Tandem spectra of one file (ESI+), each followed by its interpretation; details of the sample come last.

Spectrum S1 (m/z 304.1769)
84.081 690 C5H10N+
86.096 431 C5H12N+
97.029 256 C5H5O2+
110.072 340 C5H8N3+
120.081 121 C8H10N+
122.071 206 C6H8N3+
123.073 97
129.103 539 C6H13N2O+
135.030 349 C5H3N4O+
136.063 773
150.067 101 C7H8N3O+
152.057 999 C5H6N5O+
167.091 157
173.128 88 C8H17N2O2+
178.063 140 C8H8N3O2+
185.166 70
189.126 71
195.091 102 C13H11N2+
202.095 69
260.141 76 C14H18N3O2+ (CH4N2 lost)
285.166 128
304.174 163
ID: Tentatively N=C(N)NCCCC1NC(=O)C(Cc2ccccc2)NC1=O or a related isomer (C15H21N5O2, [M+H]+). Likely class: Carboxylic acids and derivatives. A better scan would help confirm this. (p = 0.66). It comes off at 1.1 min.
Possible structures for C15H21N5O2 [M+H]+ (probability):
66% N=C(N)NCCCC1NC(=O)C(Cc2ccccc2)NC1=O
34% not listed

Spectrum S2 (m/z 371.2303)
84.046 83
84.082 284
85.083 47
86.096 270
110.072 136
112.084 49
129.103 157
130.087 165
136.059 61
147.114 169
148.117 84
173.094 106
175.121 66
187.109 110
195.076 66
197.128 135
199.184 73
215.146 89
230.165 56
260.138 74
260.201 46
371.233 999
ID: Fragments with one fitting formula: 130.087 C6H12NO2+, 86.096 C5H12N+, 84.082 C5H10N+. Formula: undetermined. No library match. It comes off at 1.1 min.

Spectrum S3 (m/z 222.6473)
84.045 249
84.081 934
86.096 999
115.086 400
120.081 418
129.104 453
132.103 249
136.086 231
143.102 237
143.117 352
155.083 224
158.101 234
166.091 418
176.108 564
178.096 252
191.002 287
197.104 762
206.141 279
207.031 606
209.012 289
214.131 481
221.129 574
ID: Formula: undetermined. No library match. It comes off at 1.1 min.

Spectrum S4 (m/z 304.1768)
84.044 84 C4H6NO+
84.081 649 C5H10N+
85.066 95
86.097 546 C5H12N+
97.028 172 C5H5O2+
110.072 682 C5H8N3+
120.078 155
122.071 87 C6H8N3+
129.103 999 C6H13N2O+
136.062 199 C5H6N5+
147.113 91 C6H15N2O2+
150.069 96
152.056 333 C5H6N5O+
167.093 197 C7H11N4O+
185.163 90
195.088 289 C8H11N4O2+
203.142 85
213.159 118
228.171 94
264.184 112
285.170 109
304.177 286 C15H22N5O2+ (precursor)
ID: Tentatively N=C(N)NCCCC1NC(=O)C(Cc2ccccc2)NC1=O or a related isomer (C15H21N5O2, [M+H]+). Likely class: Carboxylic acids and derivatives. A better scan would help confirm this. (p = 0.66). It comes off at 1.1 min.
Possible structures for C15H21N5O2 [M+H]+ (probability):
66% N=C(N)NCCCC1NC(=O)C(Cc2ccccc2)NC1=O
34% not listed

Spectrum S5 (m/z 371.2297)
84.044 68 C4H6NO+
84.082 355
85.029 68 C4H5O2+
86.097 248 C5H12N+
110.071 150 C5H8N3+
113.074 75
120.082 67 C8H10N+
129.067 97 C5H9N2O2+
129.104 184
130.087 153 C6H12NO2+
147.079 82 C8H9N3+•
147.112 240 C6H15N2O2+
167.084 42
173.093 128 C7H13N2O3+
197.120 44 C14H15N+•
225.074 50 C9H11N3O4+•
304.173 47
308.162 44 C15H22N3O4+ (C2H9NO lost)
355.072 43
369.165 44
369.217 70
371.229 999 C17H31N4O5+ (precursor)
ID: Composition C17H31N4O5+; not identified further. A better scan would help confirm this. (p = 0.93). It comes off at 1.2 min.

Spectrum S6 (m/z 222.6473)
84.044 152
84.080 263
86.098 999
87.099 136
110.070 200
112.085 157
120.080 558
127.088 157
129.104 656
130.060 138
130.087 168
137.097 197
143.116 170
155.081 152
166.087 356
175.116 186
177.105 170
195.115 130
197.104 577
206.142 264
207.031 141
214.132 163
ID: Formula: undetermined. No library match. It comes off at 1.2 min.

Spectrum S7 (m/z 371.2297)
84.045 58 C4H6NO+
84.081 268 C5H10N+
85.083 33
86.098 188
97.029 32 C5H5O2+
110.072 69 C5H8N3+
112.076 56 C6H10NO+
115.086 35
129.067 70 C5H9N2O2+
129.103 186 C6H13N2O+
130.066 37 C9H8N+
130.087 131 C6H12NO2+
147.114 203 C6H15N2O2+
173.092 104 C7H13N2O3+
197.103 39 C8H13N4O2+
197.126 105 C5H17N4O4+
199.183 51
244.161 28
257.158 32
337.200 29 C17H27N3O4+•
355.068 30
371.229 999 C17H31N4O5+ (precursor)
ID: Best ion formula, uncertain: C17H31N4O5+. (p = 0.58). It comes off at 1.2 min.

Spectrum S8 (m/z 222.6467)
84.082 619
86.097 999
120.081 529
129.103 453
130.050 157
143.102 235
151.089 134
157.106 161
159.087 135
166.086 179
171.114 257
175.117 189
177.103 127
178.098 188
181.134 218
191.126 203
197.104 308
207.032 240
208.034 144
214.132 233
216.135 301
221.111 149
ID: Formula: undetermined. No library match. It comes off at 1.2 min.

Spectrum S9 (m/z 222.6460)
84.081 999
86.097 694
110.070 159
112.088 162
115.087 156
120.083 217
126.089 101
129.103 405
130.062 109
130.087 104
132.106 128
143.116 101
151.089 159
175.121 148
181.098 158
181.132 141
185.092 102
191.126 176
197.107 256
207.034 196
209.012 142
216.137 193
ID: Formula: undetermined. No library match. It comes off at 1.2 min.

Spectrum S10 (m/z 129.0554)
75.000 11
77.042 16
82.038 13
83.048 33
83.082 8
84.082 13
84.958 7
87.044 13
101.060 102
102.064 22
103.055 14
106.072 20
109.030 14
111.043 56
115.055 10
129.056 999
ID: Precursor loses CO to 101.060, C2H2O to 87.044. Fragments with one fitting formula: 101.060 C5H9O2+, 87.044 C4H7O2+. Formula: undetermined. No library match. It comes off at 1.2 min.

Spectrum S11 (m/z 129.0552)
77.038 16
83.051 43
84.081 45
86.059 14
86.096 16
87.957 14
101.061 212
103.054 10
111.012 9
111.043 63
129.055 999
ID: Precursor loses CO to 101.061, CH2O2 to 83.051. Fragments with one fitting formula: 77.038 C6H5+. Formula: undetermined. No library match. It comes off at 1.2 min.

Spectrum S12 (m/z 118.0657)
91.055 41 C7H7+ (HCN lost)
103.024 5
118.066 999 C8H8N+ (precursor)
ID: Composition C8H8N+; not identified further. A better scan would help confirm this. (p = 0.93). It comes off at 1.3 min.

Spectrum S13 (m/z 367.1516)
84.082 221 C5H10N+
86.097 258 C5H12N+
110.073 188
117.072 137
118.065 374 C8H8N+
129.103 153 C6H13N2O+
130.063 243
130.088 170
132.081 254 C9H10N+
143.073 237 C10H9N+•
144.082 178 C10H10N+
146.061 481 C9H8NO+
156.080 276 C11H10N+
168.080 146 C12H10N+
188.071 576 C11H10NO2+
229.099 674 C13H13N2O2+
230.084 147 C16H10N2+•
258.114 277 C15H16NO3+
276.126 187
332.112 395 C17H18NO6+ (H2O + NH3 lost)
349.140 999 C17H21N2O6+ (H2O lost)
367.155 162 C17H23N2O7+ (precursor)
ID: Likely 1-beta-D-Glucopyranosyl-L-tryptophan, NC(Cc1cn(C2OC(CO)C(O)C(O)C2O)c2ccccc12)C(=O)O or a close isomer (C17H22N2O7, [M+H]+). (p = 0.71). It comes off at 1.3 min.
Possible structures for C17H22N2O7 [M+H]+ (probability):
10% 1-beta-D-Glucopyranosyl-L-tryptophan, NC(Cc1cn(C2OC(CO)C(O)C(O)C2O)c2ccccc12)C(=O)O
10% Tryptophan 2-C-mannoside, NC(Cc1c(C2OC(CO)C(O)C(O)C2O)[nH]c2ccccc12)C(=O)O
80% not listed

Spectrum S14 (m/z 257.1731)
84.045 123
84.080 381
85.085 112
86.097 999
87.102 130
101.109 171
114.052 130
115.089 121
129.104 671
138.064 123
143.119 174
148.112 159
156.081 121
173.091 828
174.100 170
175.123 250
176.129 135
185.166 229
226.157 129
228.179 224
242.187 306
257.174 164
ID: Fragments with one fitting formula: 148.112 C10H14N+, 86.097 C5H12N+, 84.080 C5H10N+. Formula: undetermined. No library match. It comes off at 1.3 min.

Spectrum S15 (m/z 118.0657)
89.036 5
90.048 7
91.055 63 C7H7+ (HCN lost)
92.056 14
106.021 6
115.054 9
116.055 7
118.066 999 C8H8N+ (precursor)
ID: Composition C8H8N+; not identified further. A better scan would help confirm this. (p = 0.98). It comes off at 1.3 min.

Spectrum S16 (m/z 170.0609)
81.070 12
84.959 38
89.039 11 C7H5+ (C4H3NO lost)
91.054 13
95.085 12
97.021 12
109.069 31
115.055 242 C9H7+ (C2HNO lost)
115.911 14
116.035 10
116.057 26
120.080 10
121.077 13
123.080 53
125.096 11
140.049 30 C10H6N+ (CH2O lost)
142.067 76
143.056 16
149.049 14
151.023 14
152.022 9
170.062 999 C11H8NO+ (precursor)
ID: Best ion formula, uncertain: C11H8NO+. (p = 0.69). It comes off at 1.3 min.

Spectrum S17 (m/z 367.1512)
84.081 182 C5H10N+
86.097 246 C5H12N+
110.072 172
118.066 282
130.066 355 C9H8N+
132.081 281 C9H10N+
144.081 368 C10H10N+
146.061 467 C9H8NO+
156.081 368 C11H10N+
170.062 169
183.092 144 C12H11N2+
188.072 840 C11H10NO2+
202.086 148 C12H12NO2+
205.098 135 C11H13N2O2+
229.098 999 C13H13N2O2+
258.114 143 C15H16NO3+
276.122 321 C15H18NO4+ (C2H5NO3 lost)
303.134 126 C16H19N2O4+ (CH2O2 + H2O lost)
331.130 329 C17H19N2O5+ (2 H2O lost)
332.113 509 C17H18NO6+ (H2O + NH3 lost)
349.140 874 C17H21N2O6+ (H2O lost)
350.140 196
ID: Likely 1-beta-D-Glucopyranosyl-L-tryptophan, NC(Cc1cn(C2OC(CO)C(O)C(O)C2O)c2ccccc12)C(=O)O or a close isomer (C17H22N2O7, [M+H]+). (p = 0.82). It comes off at 1.3 min.
Possible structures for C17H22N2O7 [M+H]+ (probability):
30% Tryptophan 2-C-mannoside, NC(Cc1c(C2OC(CO)C(O)C(O)C2O)[nH]c2ccccc12)C(=O)O
22% 1-beta-D-Glucopyranosyl-L-tryptophan, NC(Cc1cn(C2OC(CO)C(O)C(O)C2O)c2ccccc12)C(=O)O
3% O=C(O)C1Cc2c([nH]c3ccccc23)C(C(O)C(O)C(O)C(O)CO)N1
45% not listed

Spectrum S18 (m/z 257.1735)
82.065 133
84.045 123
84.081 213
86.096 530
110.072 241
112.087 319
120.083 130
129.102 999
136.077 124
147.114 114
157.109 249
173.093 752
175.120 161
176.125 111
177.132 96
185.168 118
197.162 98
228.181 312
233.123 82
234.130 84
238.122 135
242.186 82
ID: Fragments with one fitting formula: 112.087 C5H10N3+, 86.096 C5H12N+, 84.081 C5H10N+, 82.065 C5H8N+. Formula: undetermined. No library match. It comes off at 1.3 min.

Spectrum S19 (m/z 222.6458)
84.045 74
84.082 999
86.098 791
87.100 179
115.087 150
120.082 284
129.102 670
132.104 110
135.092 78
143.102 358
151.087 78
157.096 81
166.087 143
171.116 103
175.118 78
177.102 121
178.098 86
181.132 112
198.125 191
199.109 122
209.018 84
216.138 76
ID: Formula: undetermined. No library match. It comes off at 1.3 min.

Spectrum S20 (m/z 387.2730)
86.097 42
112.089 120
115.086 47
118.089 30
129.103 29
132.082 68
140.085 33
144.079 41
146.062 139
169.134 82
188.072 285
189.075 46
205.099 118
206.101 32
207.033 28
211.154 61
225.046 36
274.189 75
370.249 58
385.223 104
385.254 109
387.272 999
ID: Likely formula C17H34N6O4 ([M+H]+, ion C17H35N6O4+). It comes off at 1.3 min.

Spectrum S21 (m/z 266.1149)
80.051 29
84.082 96
86.098 33
95.061 55 C5H7N2+
106.028 42 C6H4NO+
110.072 51 C5H8N3+
120.079 42
129.104 27
146.060 38 C9H8NO+
174.103 43 C10H12N3+ (C2H4O4 lost)
177.091 43 C11H13O2+ (CH3N3O2 lost)
188.071 103 C11H10NO2+ (CH6N2O2 lost)
190.098 56 C10H12N3O+ (C2H4O3 lost)
192.117 30
202.099 337 C11H12N3O+ (CH2O2 + H2O lost)
203.100 37
205.098 74 C11H13N2O2+ (CH3NO2 lost)
220.108 192 C11H14N3O2+ (CH2O2 lost)
236.106 76
248.104 487 C12H14N3O3+ (H2O lost)
249.110 106
266.115 999 C12H16N3O4+ (precursor)
ID: Likely formula C12H15N3O4 ([M+H]+, ion C12H16N3O4+). (p = 0.87). It comes off at 1.3 min.

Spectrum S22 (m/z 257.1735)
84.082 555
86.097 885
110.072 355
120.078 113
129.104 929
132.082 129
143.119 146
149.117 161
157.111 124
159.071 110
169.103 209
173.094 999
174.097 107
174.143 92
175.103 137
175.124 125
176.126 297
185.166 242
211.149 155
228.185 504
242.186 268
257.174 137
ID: Fragments with one fitting formula: 149.117 C7H17O3+, 132.082 C9H10N+, 86.097 C5H12N+, 84.082 C5H10N+. Formula: undetermined. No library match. It comes off at 1.3 min.

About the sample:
Sample origin: Eggerthella lenta
Instrument: maXis
Preparation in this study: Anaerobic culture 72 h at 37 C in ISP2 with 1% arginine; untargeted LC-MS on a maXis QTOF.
Medium: ISP2 with 1% arginine
Method: maXis
Setting: anaerobic, 37 C
Time: 72 h
Strain: 1356FAA
Title: UCSF E lenta cultures of 30 isolates
